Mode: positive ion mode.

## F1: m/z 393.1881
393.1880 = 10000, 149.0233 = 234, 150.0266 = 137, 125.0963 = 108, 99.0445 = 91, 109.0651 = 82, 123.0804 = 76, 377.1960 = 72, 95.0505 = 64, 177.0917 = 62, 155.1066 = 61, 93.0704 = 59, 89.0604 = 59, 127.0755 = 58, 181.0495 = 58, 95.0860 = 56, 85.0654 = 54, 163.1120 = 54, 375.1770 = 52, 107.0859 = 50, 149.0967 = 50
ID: Ion formula probably C19H30NaO7+. This scan alone may not settle the call. Estimated probability 0.81. It comes off at 159 s.
Peak assignments: 85.0654 C5H9O+; 89.0604 C4H9O2+; 93.0704 C7H9+; 95.0860 C7H11+; 99.0445 C5H7O2+; 107.0859 C8H11+; 109.0651 C7H9O+; 127.0755 C7H11O2+; 149.0233 C8H5O3+; 155.1066 C9H15O2+; 163.1120 C11H15O+; 177.0917 C11H13O2+; 181.0495 C9H9O4+; 375.1770 C19H28NaO6+ (loss of H2O); 393.1880 C19H30NaO7+ precursor

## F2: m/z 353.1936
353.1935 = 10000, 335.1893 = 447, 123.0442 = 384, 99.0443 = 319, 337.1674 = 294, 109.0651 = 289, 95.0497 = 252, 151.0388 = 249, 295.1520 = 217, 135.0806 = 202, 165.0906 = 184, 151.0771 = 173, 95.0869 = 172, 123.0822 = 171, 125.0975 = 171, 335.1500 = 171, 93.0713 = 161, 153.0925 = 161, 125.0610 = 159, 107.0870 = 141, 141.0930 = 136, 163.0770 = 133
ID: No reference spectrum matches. No confident formula. Fragments with one fitting formula: 123.0442 C7H7O2+, 109.0651 C7H9O+, 99.0443 C5H7O2+, 95.0497 C6H7O+. It comes off at 145 s.

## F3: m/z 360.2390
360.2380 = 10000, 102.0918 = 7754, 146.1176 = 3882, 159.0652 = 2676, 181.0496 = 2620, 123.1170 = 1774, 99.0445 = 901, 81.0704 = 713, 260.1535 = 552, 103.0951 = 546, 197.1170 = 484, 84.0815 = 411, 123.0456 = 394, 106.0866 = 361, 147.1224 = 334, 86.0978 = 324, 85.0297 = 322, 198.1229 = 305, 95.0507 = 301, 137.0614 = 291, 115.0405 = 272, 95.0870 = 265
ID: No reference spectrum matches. Ranked ion formulas (unconfirmed): C18H34NO6+, score 0.25. Fragments with one fitting formula: 146.1176 C7H16NO2+, 123.1170 C9H15+, 102.0918 C5H12NO+, 99.0445 C5H7O2+, 81.0704 C6H9+. It comes off at 123 s.

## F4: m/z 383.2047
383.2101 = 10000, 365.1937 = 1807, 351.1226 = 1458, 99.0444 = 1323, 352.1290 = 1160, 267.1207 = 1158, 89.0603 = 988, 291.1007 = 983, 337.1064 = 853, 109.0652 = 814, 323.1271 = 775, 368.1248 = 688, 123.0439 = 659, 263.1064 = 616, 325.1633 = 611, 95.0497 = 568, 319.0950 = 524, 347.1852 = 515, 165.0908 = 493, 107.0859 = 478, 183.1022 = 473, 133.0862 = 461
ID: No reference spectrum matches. No confident formula. Precursor loses H2O to 365.1937. Fragments with one fitting formula: 123.0439 C7H7O2+, 109.0652 C7H9O+, 107.0859 C8H11+, 99.0444 C5H7O2+, 95.0497 C6H7O+, 89.0603 C4H9O2+. Possible markers: 89.0603 (polyethylene glycol unit). It comes off at 162 s.

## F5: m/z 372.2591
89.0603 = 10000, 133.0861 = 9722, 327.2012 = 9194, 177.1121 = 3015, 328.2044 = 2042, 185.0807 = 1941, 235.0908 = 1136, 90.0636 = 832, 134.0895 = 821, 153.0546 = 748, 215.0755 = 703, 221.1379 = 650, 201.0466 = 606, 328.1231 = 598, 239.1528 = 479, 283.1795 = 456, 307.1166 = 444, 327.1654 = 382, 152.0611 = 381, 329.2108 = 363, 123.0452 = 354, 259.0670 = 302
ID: Likely formula C16H34O8 ([M+NH4]+, ion C16H38NO8+). Likely class: Organooxygen compounds. Estimated probability 0.85. It comes off at 112 s.
Peak assignments: 89.0603 C4H9O2+; 153.0546 C8H9O3+; 177.1121 C8H17O4+ (loss of C8H21NO4); 185.0807 C9H13O4+ (loss of C7H25NO4); 215.0755 C6H15O8+ (loss of C10H23N); 327.2012 C14H31O8+ (loss of C2H7N)
Chance of each structure for C16H34O8 [M+NH4]+: CCOCCOCCOCCOCCOCCOCCOCCO (0.30); CCC(O)COCCOCCOCCOCCOCCOCCO (0.05); none of these (0.65)

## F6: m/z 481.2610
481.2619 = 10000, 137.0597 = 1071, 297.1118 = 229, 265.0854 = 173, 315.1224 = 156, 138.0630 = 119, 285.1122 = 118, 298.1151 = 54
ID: Likely decaethylene glycol, OCCOCCOCCOCCOCCOCCOCCOCCOCCOCCO (C20H42O11, [M+Na]+). Likely class: Organooxygen compounds. This ion alone may not settle the call. Estimated probability 0.85. It comes off at 135 s.
Peak assignments: 137.0597 C8H9O2+; 481.2619 C20H42NaO11+ precursor

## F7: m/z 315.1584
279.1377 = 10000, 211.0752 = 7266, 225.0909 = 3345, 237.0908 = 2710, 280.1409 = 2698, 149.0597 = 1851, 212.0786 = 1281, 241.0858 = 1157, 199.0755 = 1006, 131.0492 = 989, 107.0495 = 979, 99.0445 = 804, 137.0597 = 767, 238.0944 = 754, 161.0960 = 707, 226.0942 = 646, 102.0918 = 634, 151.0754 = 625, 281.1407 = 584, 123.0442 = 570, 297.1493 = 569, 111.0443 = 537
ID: Likely formula C19H22O4 ([M+H]+, ion C19H23O4+). Estimated probability 0.86. It comes off at 143 s.
Peak assignments: 99.0445 C5H7O2+; 107.0495 C7H7O+; 111.0443 C6H7O2+; 123.0442 C7H7O2+ (loss of C12H16O2); 131.0492 C9H7O+ (loss of C10H16O3); 137.0597 C8H9O2+ (loss of C11H14O2); 149.0597 C9H9O2+ (loss of C10H14O2); 151.0754 C9H11O2+ (loss of C10H12O2); 161.0960 C11H13O+ (loss of C8H10O3); 199.0755 C13H11O2+ (loss of C6H12O2); 211.0752 C14H11O2+ (loss of C5H12O2); 225.0909 C15H13O2+ (loss of C4H10O2); 237.0908 C16H13O2+ (loss of C3H10O2); 241.0858 C15H13O3+ (loss of C4H10O); 279.1377 C19H19O2+ (loss of 2 H2O); 297.1493 C19H21O3+ (loss of H2O)
Chance of each structure for C19H22O4 [M+H]+: Oc1ccc2cc1Oc1ccc(cc1)CCC(O)CC(O)CC2 (0.19); Oc1ccc2cc1Oc1ccc(cc1)CCCCC(O)C(O)C2 (in silico) (0.05); none of these (0.76)

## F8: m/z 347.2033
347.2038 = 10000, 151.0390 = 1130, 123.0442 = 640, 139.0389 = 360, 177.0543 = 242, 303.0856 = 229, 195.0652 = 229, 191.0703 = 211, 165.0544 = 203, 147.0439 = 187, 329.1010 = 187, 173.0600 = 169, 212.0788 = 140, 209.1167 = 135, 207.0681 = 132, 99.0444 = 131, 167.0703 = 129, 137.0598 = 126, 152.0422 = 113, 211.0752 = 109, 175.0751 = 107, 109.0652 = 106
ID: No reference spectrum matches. No confident formula. Fragments with one fitting formula: 139.0389 C7H7O3+, 123.0442 C7H7O2+, 109.0652 C7H9O+, 99.0444 C5H7O2+. It comes off at 144 s.

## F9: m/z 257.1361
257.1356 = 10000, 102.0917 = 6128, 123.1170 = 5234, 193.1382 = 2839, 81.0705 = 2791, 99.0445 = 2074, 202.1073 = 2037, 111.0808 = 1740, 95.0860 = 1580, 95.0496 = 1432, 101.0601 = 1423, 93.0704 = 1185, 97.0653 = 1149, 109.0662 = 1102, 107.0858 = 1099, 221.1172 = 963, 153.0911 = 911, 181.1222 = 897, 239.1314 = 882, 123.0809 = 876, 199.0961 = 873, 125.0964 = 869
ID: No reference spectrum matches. No confident formula. Fragments with one fitting formula: 107.0858 C8H11+, 102.0917 C5H12NO+, 101.0601 C5H9O2+, 95.0860 C7H11+, 93.0704 C7H9+, 81.0705 C6H9+. It comes off at 140 s.

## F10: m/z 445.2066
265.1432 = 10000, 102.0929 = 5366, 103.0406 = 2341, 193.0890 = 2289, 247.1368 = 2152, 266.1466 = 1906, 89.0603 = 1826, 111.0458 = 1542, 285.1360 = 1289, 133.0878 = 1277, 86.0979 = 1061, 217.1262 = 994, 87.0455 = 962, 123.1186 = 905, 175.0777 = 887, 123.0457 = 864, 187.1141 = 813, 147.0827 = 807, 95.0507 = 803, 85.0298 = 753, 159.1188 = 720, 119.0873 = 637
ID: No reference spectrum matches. No confident formula. Precursor loses C6H12O6 to 265.1432. Fragments with one fitting formula: 89.0603 C4H9O2+. Possible markers: 89.0603 (polyethylene glycol unit). It comes off at 134 s.

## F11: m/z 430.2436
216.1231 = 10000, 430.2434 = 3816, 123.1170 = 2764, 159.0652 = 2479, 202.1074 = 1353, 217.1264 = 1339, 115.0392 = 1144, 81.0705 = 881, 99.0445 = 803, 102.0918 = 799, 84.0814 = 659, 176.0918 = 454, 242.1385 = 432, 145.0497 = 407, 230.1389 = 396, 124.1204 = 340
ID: Likely formula C21H35NO8 ([M+H]+, ion C21H36NO8+). Estimated probability 0.83. It comes off at 156 s.
Peak assignments: 81.0705 C6H9+; 84.0814 C5H10N+; 99.0445 C5H7O2+; 102.0918 C5H12NO+; 115.0392 C5H7O3+; 123.1170 C9H15+; 145.0497 C6H9O4+; 159.0652 C7H11O4+; 176.0918 C7H14NO4+; 202.1074 C9H16NO4+; 216.1231 C10H18NO4+; 242.1385 C12H20NO4+ (loss of C9H16O4); 430.2434 C21H36NO8+ precursor
Chance of each structure for C21H35NO8 [M+H]+: COC(=O)CCC(=O)OCCN1C(C)(C)CC(OC(=O)CCC(=O)OC)CC1(C)C (0.49); CC1(C)CC(OC(=O)CCCC(=O)O)CC(C)(C)N1CCOC(=O)CCCC(=O)O (in silico) (0.03); none of these (0.48)

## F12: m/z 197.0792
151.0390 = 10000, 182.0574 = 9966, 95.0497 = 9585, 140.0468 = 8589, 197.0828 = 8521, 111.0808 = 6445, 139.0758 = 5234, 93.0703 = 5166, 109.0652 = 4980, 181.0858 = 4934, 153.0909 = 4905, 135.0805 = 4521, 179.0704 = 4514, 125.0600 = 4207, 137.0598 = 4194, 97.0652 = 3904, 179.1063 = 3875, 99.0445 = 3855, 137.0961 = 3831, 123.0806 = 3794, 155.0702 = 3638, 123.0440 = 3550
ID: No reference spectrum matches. No confident formula. Fragments with one fitting formula: 155.0702 C8H11O3+, 137.0961 C9H13O+, 125.0600 C7H9O2+, 123.0440 C7H7O2+, 111.0808 C7H11O+, 99.0445 C5H7O2+, 97.0652 C6H9O+. It comes off at 105 s.

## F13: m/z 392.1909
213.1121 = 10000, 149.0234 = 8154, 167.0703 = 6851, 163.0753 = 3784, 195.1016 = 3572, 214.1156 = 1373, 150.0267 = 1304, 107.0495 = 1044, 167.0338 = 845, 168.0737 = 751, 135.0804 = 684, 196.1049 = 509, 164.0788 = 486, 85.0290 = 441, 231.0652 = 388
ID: [M+NH4]+ of C17H26O9; a weak lead is Dihydrosyringin, COc1cc(CCCO)cc(OC)c1OC1OC(CO)C(O)C(O)C1O or something close to it. Likely class: Organooxygen compounds. Estimated probability 0.62. It comes off at 109 s.
Peak assignments: 85.0290 C4H5O2+; 107.0495 C7H7O+; 149.0234 C8H5O3+; 163.0753 C10H11O2+; 167.0338 C8H7O4+; 167.0703 C9H11O3+; 195.1016 C11H15O3+ (loss of C6H15NO6); 213.1121 C11H17O4+ (loss of C6H13NO5)
Chance of each structure for C17H26O9 [M+NH4]+: Dihydrosyringin, COc1cc(CCCO)cc(OC)c1OC1OC(CO)C(O)C(O)C1O (0.62); none of these (0.38)

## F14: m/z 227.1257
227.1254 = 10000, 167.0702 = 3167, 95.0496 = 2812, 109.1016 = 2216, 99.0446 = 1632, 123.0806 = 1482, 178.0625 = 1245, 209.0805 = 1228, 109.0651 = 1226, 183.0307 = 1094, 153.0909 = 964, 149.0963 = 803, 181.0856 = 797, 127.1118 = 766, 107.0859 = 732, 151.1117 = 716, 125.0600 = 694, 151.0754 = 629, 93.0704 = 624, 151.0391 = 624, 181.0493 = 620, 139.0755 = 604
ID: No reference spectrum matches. No confident formula. Fragments with one fitting formula: 151.1117 C10H15O+, 127.1118 C8H15O+. It comes off at 104 s.

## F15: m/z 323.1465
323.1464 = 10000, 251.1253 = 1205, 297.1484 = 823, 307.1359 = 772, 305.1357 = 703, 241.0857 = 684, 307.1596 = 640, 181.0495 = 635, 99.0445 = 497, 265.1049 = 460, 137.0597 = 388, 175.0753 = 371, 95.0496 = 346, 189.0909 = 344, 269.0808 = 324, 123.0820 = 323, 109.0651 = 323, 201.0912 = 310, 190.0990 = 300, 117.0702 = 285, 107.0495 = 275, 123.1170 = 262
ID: Ion formula probably C15H24NaO6+. This scan alone may not settle the call. Estimated probability 0.73. It comes off at 139 s.
Peak assignments: 95.0496 C6H7O+; 99.0445 C5H7O2+; 107.0495 C7H7O+; 109.0651 C7H9O+; 117.0702 C9H9+; 123.1170 C9H15+; 137.0597 C8H9O2+ (loss of C7H15NaO4); 175.0753 C11H11O2+ (loss of C4H13NaO4); 181.0495 C9H9O4+ (loss of C6H15NaO2); 189.0909 C12H13O2+ (loss of C3H11NaO4); 190.0990 C12H14O2+•; 201.0912 C13H13O2+ (loss of C2H11NaO4); 251.1253 C12H20NaO4+ (loss of C3H4O2); 265.1049 C12H18NaO5+ (loss of C3H6O); 305.1357 C15H22NaO5+ (loss of H2O); 323.1464 C15H24NaO6+ precursor

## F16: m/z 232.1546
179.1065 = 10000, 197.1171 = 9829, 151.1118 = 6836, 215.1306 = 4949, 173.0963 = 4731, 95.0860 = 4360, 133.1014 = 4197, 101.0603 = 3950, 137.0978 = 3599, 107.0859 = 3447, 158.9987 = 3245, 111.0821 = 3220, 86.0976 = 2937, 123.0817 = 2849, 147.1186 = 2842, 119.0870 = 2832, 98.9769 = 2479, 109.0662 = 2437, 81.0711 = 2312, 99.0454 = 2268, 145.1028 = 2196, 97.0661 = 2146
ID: Ion formula C11H22NO4+; adduct and structure open. This scan alone may not settle the call. It comes off at 125 s.

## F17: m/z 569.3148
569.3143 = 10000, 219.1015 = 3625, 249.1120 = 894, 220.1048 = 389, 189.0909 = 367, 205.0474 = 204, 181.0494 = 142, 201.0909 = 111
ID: Likely dodecaethylene glycol, OCCOCCOCCOCCOCCOCCOCCOCCOCCOCCOCCOCCO (C24H50O13, [M+Na]+). Likely class: Organooxygen compounds. This ion alone may not settle the call. Estimated probability 0.75. It comes off at 146 s.
Peak assignments: 189.0909 C12H13O2+; 219.1015 C13H15O3+; 249.1120 C14H17O4+; 569.3143 C24H50NaO13+ precursor

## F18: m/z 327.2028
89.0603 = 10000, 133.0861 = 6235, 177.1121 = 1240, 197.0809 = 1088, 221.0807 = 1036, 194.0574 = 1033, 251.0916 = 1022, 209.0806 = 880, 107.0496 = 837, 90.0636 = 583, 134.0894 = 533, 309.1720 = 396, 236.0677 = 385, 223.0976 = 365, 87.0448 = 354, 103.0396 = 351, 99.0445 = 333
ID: Likely heptaethylene glycol, OCCOCCOCCOCCOCCOCCOCCO (C14H30O8, [M+H]+). Estimated probability 0.89. It comes off at 112 s.
Peak assignments: 89.0603 C4H9O2+ (piece *CCOCCO); 107.0496 C7H7O+; 177.1121 C8H17O4+ (piece *CCOCCOCCOCCO)
Chance of each structure for C14H30O8 [M+H]+: heptaethylene glycol, OCCOCCOCCOCCOCCOCCOCCO (0.89); none of these (0.11)

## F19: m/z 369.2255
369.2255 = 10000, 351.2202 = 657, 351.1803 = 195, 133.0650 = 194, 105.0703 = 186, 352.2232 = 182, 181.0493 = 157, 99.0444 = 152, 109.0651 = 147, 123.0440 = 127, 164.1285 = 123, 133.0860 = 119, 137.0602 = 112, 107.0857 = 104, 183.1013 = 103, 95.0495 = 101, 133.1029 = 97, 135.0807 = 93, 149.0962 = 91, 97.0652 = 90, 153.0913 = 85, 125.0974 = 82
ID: Ion formula probably C18H34NaO6+. This scan alone may not settle the call. It comes off at 144 s.

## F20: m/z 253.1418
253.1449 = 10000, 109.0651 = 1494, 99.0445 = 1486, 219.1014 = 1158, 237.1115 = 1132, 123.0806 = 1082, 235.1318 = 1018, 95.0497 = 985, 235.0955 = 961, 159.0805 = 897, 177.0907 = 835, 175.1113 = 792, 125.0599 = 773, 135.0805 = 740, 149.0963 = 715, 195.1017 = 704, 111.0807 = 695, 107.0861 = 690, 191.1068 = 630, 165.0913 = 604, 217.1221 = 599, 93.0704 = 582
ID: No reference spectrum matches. No confident formula. Precursor loses H2O to 235.1318. Fragments with one fitting formula: 165.0913 C10H13O2+, 125.0599 C7H9O2+, 111.0807 C7H11O+, 109.0651 C7H9O+, 99.0445 C5H7O2+. It comes off at 124 s.

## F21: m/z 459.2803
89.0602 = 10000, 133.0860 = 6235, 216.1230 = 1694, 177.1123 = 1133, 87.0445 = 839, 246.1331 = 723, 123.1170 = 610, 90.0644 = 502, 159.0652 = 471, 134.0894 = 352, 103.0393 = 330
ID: Likely decaethylene glycol, OCCOCCOCCOCCOCCOCCOCCOCCOCCOCCO (C20H42O11, [M+H]+). Likely class: Organooxygen compounds. Estimated probability 0.88. It comes off at 135 s.
Peak assignments: 87.0445 C4H7O2+; 89.0602 C4H9O2+ (piece *CCOCCO); 123.1170 C9H15+; 159.0652 C7H11O4+; 177.1123 C8H17O4+ (piece *CCOCCOCCOCCO)
Chance of each structure for C20H42O11 [M+H]+: decaethylene glycol, OCCOCCOCCOCCOCCOCCOCCOCCOCCOCCO (0.88); none of these (0.12)

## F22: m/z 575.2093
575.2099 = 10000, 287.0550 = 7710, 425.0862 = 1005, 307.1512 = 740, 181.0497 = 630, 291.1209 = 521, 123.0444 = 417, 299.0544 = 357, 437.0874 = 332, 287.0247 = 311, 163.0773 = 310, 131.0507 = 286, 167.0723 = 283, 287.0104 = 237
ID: Likely formula C27H36O12 ([M+Na]+, ion C27H36NaO12+). This scan alone may not settle the call. Estimated probability 0.86. It comes off at 149 s.
Peak assignments: 123.0444 C7H7O2+; 181.0497 C9H9O4+; 287.0247 C7H11O12+; 287.0550 C15H11O6+; 291.1209 C14H20NaO5+; 299.0544 C16H11O6+; 307.1512 C15H24NaO5+; 575.2099 C27H36NaO12+ precursor
Chance of each structure for C27H36O12 [M+Na]+: Lyoniside, COc1cc(C2c3c(cc(OC)c(O)c3OC)CC(CO)C2COC2OCC(O)C(O)C2O)cc(OC)c1O (0.12); none of these (0.88)

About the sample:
Source given for the study: Homo sapiens
Acquired on: Q Exactive
Preparation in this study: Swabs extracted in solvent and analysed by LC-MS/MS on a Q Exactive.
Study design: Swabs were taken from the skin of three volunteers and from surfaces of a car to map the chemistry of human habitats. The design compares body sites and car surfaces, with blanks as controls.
This injection: area: passenger; material: car surface swab
Title: MS Group 3 through 3
MassIVE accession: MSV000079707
